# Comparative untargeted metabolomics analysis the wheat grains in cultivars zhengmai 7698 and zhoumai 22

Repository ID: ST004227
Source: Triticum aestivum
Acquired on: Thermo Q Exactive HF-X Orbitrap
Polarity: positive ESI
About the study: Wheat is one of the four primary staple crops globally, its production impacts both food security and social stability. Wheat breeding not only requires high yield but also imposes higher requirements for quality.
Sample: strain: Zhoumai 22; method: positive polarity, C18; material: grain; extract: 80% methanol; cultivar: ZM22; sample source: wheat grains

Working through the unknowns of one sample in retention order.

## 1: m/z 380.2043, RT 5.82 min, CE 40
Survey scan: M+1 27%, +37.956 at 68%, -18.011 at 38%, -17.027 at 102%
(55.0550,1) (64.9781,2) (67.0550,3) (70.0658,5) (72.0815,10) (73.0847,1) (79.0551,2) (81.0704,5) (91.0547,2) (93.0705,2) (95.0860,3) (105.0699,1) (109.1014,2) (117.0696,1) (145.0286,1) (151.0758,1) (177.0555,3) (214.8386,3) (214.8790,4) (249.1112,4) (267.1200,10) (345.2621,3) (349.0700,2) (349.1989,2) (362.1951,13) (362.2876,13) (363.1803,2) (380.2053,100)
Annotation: Ion C18H31NNaO6+, likely [M+Na]+ of C18H31NO6; structure open.
Annotated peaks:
- m/z 380.2053 precursor
- m/z 363.1803 C18H28NaO6+ (NH3 lost)
- m/z 362.1951 C18H29NNaO5+ (H2O lost)
- m/z 267.1200 C12H20NaO5+
- m/z 249.1112 C12H18NaO4+
- m/z 177.0555 C10H9O3+
- m/z 151.0758 C9H11O2+
- m/z 145.0286 C9H5O2+
- m/z 117.0696 C9H9+
- m/z 109.1014 C8H13+
- m/z 105.0699 C8H9+
- m/z 95.0860 C7H11+
- m/z 93.0705 C7H9+
- m/z 91.0547 C7H7+
- m/z 81.0704 C6H9+
- m/z 79.0551 C6H7+
- m/z 72.0815 C4H10N+
- m/z 70.0658 C4H8N+
- m/z 67.0550 C5H7+
- m/z 55.0550 C4H7+

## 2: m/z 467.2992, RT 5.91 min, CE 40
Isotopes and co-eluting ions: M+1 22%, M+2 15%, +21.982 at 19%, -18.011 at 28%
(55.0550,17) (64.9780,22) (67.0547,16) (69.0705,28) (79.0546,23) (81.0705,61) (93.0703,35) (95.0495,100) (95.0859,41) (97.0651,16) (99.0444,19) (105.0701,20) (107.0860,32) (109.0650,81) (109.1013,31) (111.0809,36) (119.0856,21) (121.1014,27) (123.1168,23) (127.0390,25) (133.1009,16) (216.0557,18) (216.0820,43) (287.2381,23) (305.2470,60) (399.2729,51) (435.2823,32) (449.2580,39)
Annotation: Best ion formula, uncertain: C26H43O7+. This ion alone may not settle the call.
Annotated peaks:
- m/z 305.2470 C20H33O2+
- m/z 287.2381 C20H31O+
- m/z 133.1009 C10H13+
- m/z 127.0390 C6H7O3+
- m/z 123.1168 C9H15+
- m/z 121.1014 C9H13+
- m/z 119.0856 C9H11+
- m/z 111.0809 C7H11O+
- m/z 109.1013 C8H13+
- m/z 109.0650 C7H9O+
- m/z 107.0860 C8H11+
- m/z 105.0701 C8H9+
- m/z 99.0444 C5H7O2+
- m/z 97.0651 C6H9O+
- m/z 95.0859 C7H11+
- m/z 95.0495 C6H7O+
- m/z 93.0703 C7H9+
- m/z 81.0705 C6H9+
- m/z 79.0546 C6H7+
- m/z 69.0705 C5H9+
- m/z 67.0547 C5H7+
- m/z 55.0550 C4H7+

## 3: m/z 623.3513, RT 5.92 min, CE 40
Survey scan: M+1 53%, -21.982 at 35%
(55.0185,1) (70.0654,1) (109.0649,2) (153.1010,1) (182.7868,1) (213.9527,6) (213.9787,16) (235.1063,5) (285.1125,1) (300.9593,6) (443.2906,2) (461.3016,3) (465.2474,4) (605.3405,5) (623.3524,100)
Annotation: Mass differences fit H2O to 605.3405, C6H10O5 to 461.3016, C6H12O6 to 443.2906. Small ions: 109.0649 C7H9O+, 70.0654 C4H8N+, 55.0185 C3H3O+.
